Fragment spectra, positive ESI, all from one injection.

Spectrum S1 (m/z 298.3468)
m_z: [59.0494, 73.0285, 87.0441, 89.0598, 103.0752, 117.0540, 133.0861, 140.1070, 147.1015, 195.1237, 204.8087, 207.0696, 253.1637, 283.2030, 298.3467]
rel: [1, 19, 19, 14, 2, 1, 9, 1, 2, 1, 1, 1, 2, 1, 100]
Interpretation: Small ions: 89.0598 C4H9O2+, 87.0441 C4H7O2+, 73.0285 C3H5O2+, 59.0494 C3H7O+. Formula: undetermined. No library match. Eluted at 152 s.

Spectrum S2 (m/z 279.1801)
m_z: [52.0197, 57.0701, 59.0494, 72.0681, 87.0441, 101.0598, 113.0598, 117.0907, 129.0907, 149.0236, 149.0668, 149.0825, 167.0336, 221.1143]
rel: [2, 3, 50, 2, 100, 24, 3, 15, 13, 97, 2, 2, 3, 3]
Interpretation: Ion C13H27O6+, likely [M+H]+ of C13H26O6; structure open. Eluted at 153 s.
Assigned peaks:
59.0494 C3H7O+
87.0441 C4H7O2+
101.0598 C5H9O2+
117.0907 C6H13O2+
129.0907 C7H13O2+
Candidates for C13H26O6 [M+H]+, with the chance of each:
0.11 CC(O)COC(C)COC(C)COC(C)COC=O (in silico)
0.03 CC(COC(C)COC(C)COC(C)CO)OC=O (in silico)
0.86 other

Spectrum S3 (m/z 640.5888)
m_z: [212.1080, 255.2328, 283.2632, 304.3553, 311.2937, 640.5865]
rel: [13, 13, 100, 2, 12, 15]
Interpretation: Best ion formula, uncertain: C39H78NO5+. Eluted at 156 s.
Assigned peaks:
255.2328 C16H31O2+
283.2632 C18H35O2+
311.2937 C20H39O2+
640.5865 C39H78NO5+ precursor

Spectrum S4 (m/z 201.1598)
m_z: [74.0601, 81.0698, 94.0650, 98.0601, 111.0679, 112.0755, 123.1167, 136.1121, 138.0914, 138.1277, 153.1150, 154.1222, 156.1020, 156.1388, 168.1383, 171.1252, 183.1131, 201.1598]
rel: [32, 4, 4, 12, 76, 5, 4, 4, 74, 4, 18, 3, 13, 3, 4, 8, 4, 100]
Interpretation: Best ion formula, uncertain: C10H21N2O2+. Eluted at 153 s.
Assigned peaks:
74.0601 C3H8NO+
81.0698 C6H9+
94.0650 C6H8N+
98.0601 C5H8NO+
112.0755 C6H10NO+ (C4H11NO lost)
123.1167 C9H15+ (CH6N2O2 lost)
136.1121 C9H14N+ (CH7NO2 lost)
138.0914 C8H12NO+ (C2H9NO lost)
138.1277 C9H16N+ (CH5NO2 lost)
154.1222 C9H16NO+ (CH5NO lost)
156.1020 C8H14NO2+ (C2H7N lost)
201.1598 C10H21N2O2+ precursor

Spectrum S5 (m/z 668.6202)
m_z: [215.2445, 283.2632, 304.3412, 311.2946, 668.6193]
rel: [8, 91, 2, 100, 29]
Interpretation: Best ion formula, uncertain: C41H82NO5+. Eluted at 154 s.
Assigned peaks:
283.2632 C18H35O2+
311.2946 C20H39O2+
668.6193 C41H82NO5+ precursor

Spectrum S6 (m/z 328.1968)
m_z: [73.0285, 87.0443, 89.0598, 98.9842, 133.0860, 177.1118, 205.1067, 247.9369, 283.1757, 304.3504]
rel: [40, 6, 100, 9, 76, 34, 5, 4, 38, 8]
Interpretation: Likely O=COCCOCCOCCOCCOCCOCCO (C13H26O8, [M+NH4]+). Likely class: Carboxylic acids and derivatives. Eluted at 155 s.
Assigned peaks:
73.0285 C3H5O2+
87.0443 C4H7O2+
89.0598 C4H9O2+ (*CCOCCO)
133.0860 C6H13O3+ (*CCOCCOCCO)
177.1118 C8H17O4+ (*CCOCCOCCOCCO)
283.1757 C12H27O7+ (CH3NO lost)
Candidates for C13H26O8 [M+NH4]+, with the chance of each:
0.74 O=COCCOCCOCCOCCOCCOCCO
0.26 other

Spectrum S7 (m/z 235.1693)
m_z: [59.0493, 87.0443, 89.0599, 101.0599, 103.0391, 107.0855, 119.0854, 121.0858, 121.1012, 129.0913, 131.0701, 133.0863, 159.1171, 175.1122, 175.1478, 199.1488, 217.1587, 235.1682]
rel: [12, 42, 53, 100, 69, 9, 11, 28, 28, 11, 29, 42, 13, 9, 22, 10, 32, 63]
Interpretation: Ion C15H23O2+, likely [M+H]+ of C15H22O2; structure open. Eluted at 156 s.
Assigned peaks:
59.0493 C3H7O+
87.0443 C4H7O2+
101.0599 C5H9O2+
107.0855 C8H11+
119.0854 C9H11+
121.1012 C9H13+
129.0913 C7H13O2+
159.1171 C12H15+ (C3H8O2 lost)
175.1122 C12H15O+ (C3H8O lost)
175.1478 C13H19+ (C2H4O2 lost)
199.1488 C15H19+ (2 H2O lost)
217.1587 C15H21O+ (H2O lost)
235.1682 C15H23O2+ precursor

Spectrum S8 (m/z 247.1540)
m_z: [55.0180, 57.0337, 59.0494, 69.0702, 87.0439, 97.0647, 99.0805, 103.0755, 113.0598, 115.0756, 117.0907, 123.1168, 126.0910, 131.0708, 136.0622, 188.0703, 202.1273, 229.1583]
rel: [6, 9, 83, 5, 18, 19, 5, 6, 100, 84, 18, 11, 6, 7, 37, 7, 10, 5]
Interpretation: Ion C12H23O5+, likely [M+H]+ of C12H22O5; structure open. Eluted at 154 s.
Assigned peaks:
55.0180 C3H3O+
57.0337 C3H5O+
59.0494 C3H7O+
69.0702 C5H9+
87.0439 C4H7O2+
97.0647 C6H9O+
99.0805 C6H11O+
103.0755 C5H11O2+
113.0598 C6H9O2+
115.0756 C6H11O2+
117.0907 C6H13O2+
123.1168 C9H15+
131.0708 C6H11O3+

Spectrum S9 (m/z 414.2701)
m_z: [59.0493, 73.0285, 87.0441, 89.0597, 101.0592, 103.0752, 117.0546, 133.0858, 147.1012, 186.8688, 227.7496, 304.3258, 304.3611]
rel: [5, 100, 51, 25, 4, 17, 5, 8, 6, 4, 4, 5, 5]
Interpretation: Best ion formula, uncertain: C18H40NO9+. Eluted at 152 s.
Assigned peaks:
59.0493 C3H7O+
73.0285 C3H5O2+
87.0441 C4H7O2+
89.0597 C4H9O2+
101.0592 C5H9O2+
103.0752 C5H11O2+
117.0546 C5H9O3+
133.0858 C6H13O3+
147.1012 C7H15O3+

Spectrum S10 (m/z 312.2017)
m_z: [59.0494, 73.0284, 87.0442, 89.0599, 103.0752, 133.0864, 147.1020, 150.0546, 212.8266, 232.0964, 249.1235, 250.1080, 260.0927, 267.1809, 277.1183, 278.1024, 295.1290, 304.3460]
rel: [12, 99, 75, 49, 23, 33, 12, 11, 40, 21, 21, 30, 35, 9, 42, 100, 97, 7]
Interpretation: Small ions: 147.1020 C7H15O3+, 133.0864 C6H13O3+, 89.0599 C4H9O2+, 87.0442 C4H7O2+, 73.0284 C3H5O2+, 59.0494 C3H7O+. Formula: undetermined. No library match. Eluted at 150 s.

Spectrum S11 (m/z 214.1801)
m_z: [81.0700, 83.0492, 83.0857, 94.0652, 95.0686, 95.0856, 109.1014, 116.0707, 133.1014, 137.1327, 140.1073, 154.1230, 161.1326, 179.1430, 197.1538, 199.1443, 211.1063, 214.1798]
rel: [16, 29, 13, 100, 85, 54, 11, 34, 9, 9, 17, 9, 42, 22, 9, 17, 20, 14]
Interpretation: Ion C12H24NO2+, likely [M+H]+ of C12H23NO2; structure open. Eluted at 155 s.
Assigned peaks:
81.0700 C6H9+
83.0492 C5H7O+
83.0857 C6H11+
94.0652 C6H8N+
95.0856 C7H11+
109.1014 C8H13+
116.0707 C5H10NO2+ (C7H14 lost)
133.1014 C10H13+ (C2H11NO2 lost)
137.1327 C10H17+ (C2H7NO2 lost)
140.1073 C8H14NO+ (C4H10O lost)
154.1230 C9H16NO+ (C3H8O lost)
161.1326 C12H17+ (2 H2O + NH3 lost)
179.1430 C12H19O+ (H2O + NH3 lost)
197.1538 C12H21O2+ (NH3 lost)
214.1798 C12H24NO2+ precursor

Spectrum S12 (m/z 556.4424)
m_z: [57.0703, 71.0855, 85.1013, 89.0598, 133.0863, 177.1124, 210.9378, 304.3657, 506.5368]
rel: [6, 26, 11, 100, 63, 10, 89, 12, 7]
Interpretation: Tentatively Octaethylene glycol monododecyl ether, CCCCCCCCCCCCOCCOCCOCCOCCOCCOCCOCCOCCO or a related isomer (C28H58O9, [M+NH4]+). Likely class: Organooxygen compounds. Eluted at 150 s.
Assigned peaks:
57.0703 C4H9+
71.0855 C5H11+
85.1013 C6H13+
89.0598 C4H9O2+
133.0863 C6H13O3+
177.1124 C8H17O4+
Candidates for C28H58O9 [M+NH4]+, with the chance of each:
0.64 Octaethylene glycol monododecyl ether, CCCCCCCCCCCCOCCOCCOCCOCCOCCOCCOCCOCCO
0.36 other

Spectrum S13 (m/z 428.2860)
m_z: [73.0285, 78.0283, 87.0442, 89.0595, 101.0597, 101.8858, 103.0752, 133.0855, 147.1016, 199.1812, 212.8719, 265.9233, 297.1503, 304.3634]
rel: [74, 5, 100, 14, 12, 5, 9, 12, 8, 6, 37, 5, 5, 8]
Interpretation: Small ions: 89.0595 C4H9O2+, 87.0442 C4H7O2+, 73.0285 C3H5O2+. Formula: undetermined. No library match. Eluted at 154 s.

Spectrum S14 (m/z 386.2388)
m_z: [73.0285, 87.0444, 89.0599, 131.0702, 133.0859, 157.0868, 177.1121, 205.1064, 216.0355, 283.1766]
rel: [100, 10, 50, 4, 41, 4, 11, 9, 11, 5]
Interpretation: Best ion formula, uncertain: C16H36NO9+. This spectrum alone may not be enough to confirm it. Eluted at 153 s.
Assigned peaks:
73.0285 C3H5O2+
87.0444 C4H7O2+
89.0599 C4H9O2+
131.0702 C6H11O3+
133.0859 C6H13O3+
157.0868 C8H13O3+
177.1121 C8H17O4+
205.1064 C9H17O5+
216.0355 C4H10NO9+
283.1766 C12H27O7+
Candidates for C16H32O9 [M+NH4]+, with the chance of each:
0.27 COCCOCCOCCOCCOCCOCCOCCOC=O
0.73 other

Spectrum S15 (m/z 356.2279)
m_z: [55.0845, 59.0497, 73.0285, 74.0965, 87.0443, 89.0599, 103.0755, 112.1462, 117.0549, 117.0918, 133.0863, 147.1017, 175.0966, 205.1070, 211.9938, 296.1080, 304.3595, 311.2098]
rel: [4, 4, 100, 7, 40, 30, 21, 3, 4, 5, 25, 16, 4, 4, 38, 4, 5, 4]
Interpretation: Ion C15H34NO8+, likely [M+NH4]+ of C15H30O8; structure open. Eluted at 150 s.
Assigned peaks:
59.0497 C3H7O+
73.0285 C3H5O2+
87.0443 C4H7O2+
89.0599 C4H9O2+
103.0755 C5H11O2+
117.0549 C5H9O3+
117.0918 C6H13O2+
133.0863 C6H13O3+
147.1017 C7H15O3+
175.0966 C8H15O4+
Candidates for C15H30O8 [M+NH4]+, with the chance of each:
0.08 COCCOCCOCCOCCOCCOCCC(=O)OC
0.03 COCCOCCOCCOCCOCCOCCOCC=O
0.89 other

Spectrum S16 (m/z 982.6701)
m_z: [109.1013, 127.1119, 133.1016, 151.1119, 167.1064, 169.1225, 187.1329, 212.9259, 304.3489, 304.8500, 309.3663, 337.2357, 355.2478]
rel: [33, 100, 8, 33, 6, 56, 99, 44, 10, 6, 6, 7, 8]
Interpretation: Small ions: 169.1225 C10H17O2+, 151.1119 C10H15O+, 133.1016 C10H13+, 127.1119 C8H15O+, 109.1013 C8H13+. Formula: undetermined. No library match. Eluted at 151 s.

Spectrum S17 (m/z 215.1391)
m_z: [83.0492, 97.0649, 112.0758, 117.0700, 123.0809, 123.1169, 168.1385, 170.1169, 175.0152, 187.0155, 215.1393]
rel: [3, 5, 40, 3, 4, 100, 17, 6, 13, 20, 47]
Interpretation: Ranked ion formulas (unconfirmed): C10H19N2O3+ (score 0.73, explains 76%). If right, neutral C10H18N2O3, [M+H]+. Under C10H19N2O3+: peaks explained: 170.1169 C9H16NO2+, 123.1169 C9H15+, 123.0809 C8H11O+, 112.0758 C6H10NO+, 97.0649 C6H9O+. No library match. Eluted at 150 s.

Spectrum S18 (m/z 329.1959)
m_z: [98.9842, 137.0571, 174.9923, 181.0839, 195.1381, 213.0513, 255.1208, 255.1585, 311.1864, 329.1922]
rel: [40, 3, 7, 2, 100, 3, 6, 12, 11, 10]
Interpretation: Best ion formula, uncertain: C17H29O6+. Eluted at 154 s.
Assigned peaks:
195.1381 C12H19O2+
255.1585 C14H23O4+ (C3H6O2 lost)
311.1864 C17H27O5+ (H2O lost)
329.1922 C17H29O6+ precursor

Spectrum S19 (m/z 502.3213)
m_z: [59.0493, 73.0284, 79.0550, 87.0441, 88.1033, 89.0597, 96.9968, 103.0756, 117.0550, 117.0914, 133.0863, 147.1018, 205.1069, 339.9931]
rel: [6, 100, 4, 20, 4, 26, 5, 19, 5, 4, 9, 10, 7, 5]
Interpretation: Small ions: 147.1018 C7H15O3+, 133.0863 C6H13O3+, 117.0550 C5H9O3+, 103.0756 C5H11O2+, 89.0597 C4H9O2+, 87.0441 C4H7O2+, 73.0284 C3H5O2+, 59.0493 C3H7O+. Ranked ion formulas (unconfirmed): C26H48NO6S+ (score 0.35, explains 87%). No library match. Eluted at 156 s.

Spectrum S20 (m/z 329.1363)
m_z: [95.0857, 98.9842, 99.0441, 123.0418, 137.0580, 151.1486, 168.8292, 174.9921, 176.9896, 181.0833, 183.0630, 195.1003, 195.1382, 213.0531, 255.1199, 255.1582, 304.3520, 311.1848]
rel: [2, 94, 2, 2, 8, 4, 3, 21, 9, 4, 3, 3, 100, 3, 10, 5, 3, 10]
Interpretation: Ranked ion formulas (unconfirmed): C17H22NaO5+ (score 0.21, explains 71%). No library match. Eluted at 154 s.

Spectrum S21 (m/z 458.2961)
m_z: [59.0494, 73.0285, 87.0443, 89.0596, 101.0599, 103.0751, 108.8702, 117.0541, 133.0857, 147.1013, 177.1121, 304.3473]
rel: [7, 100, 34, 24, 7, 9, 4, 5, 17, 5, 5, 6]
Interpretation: Best ion formula, uncertain: C20H44NO10+. This spectrum alone may not be enough to confirm it. Eluted at 154 s.
Assigned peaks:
59.0494 C3H7O+
73.0285 C3H5O2+
87.0443 C4H7O2+
89.0596 C4H9O2+
101.0599 C5H9O2+
103.0751 C5H11O2+
117.0541 C5H9O3+
133.0857 C6H13O3+
147.1013 C7H15O3+
177.1121 C8H17O4+

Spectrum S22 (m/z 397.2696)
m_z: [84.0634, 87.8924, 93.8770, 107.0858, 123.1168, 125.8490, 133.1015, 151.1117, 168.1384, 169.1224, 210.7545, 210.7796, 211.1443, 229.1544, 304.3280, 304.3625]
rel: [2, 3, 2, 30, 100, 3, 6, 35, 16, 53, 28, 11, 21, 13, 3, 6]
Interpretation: Ranked ion formulas (unconfirmed): C21H37N2O5+ (score 0.70, explains 69%). If right, neutral C21H36N2O5, [M+H]+. Under C21H37N2O5+: peaks explained: 229.1544 C11H21N2O3+, 211.1443 C11H19N2O2+, 169.1224 C10H17O2+, 168.1384 C10H18NO+, 151.1117 C10H15O+, 133.1015 C10H13+, 123.1168 C9H15+, 107.0858 C8H11+. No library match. Eluted at 150 s.

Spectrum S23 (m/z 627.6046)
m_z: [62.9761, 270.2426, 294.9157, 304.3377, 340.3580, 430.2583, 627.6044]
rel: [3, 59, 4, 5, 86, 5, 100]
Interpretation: Best ion formula, uncertain: C38H79N2O4+. Eluted at 155 s.
Assigned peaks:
270.2426 C16H32NO2+
340.3580 C22H46NO+
627.6044 C38H79N2O4+ precursor

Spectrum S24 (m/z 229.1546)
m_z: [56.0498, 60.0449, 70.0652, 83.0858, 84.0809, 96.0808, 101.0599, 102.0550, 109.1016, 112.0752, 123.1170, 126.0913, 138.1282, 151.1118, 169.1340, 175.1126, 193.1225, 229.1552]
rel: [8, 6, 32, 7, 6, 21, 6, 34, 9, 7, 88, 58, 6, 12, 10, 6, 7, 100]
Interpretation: Best ion formula, uncertain: C11H21N2O3+. This spectrum alone may not be enough to confirm it. Eluted at 152 s.
Assigned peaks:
56.0498 C3H6N+
60.0449 C2H6NO+
70.0652 C4H8N+
83.0858 C6H11+
84.0809 C5H10N+
96.0808 C6H10N+
101.0599 C5H9O2+
102.0550 C4H8NO2+
109.1016 C8H13+
112.0752 C6H10NO+
123.1170 C9H15+
126.0913 C7H12NO+
138.1282 C9H16N+ (C2H5NO3 lost)
151.1118 C10H15O+ (CH6N2O2 lost)
169.1340 C9H17N2O+ (C2H4O2 lost)
229.1552 C11H21N2O3+ precursor

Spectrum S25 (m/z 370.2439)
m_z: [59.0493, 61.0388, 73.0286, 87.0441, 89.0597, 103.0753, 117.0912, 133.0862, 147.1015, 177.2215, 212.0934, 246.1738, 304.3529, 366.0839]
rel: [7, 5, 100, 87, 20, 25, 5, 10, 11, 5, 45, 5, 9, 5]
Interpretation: Best ion formula, uncertain: C16H36NO8+. This spectrum alone may not be enough to confirm it. Eluted at 151 s.
Assigned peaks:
59.0493 C3H7O+
73.0286 C3H5O2+
87.0441 C4H7O2+
89.0597 C4H9O2+
103.0753 C5H11O2+
117.0912 C6H13O2+
133.0862 C6H13O3+
147.1015 C7H15O3+

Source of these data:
Source: Komagataella phaffii
Instrument: Q Exactive HF
Method: 2D HILIC-RP LC-MS/MS, positive mode, Q Exactive HF, data-dependent
Material: yeast cells lipid extract
Title: Komagataella phaffii lipids 2D RP HILIC
Repository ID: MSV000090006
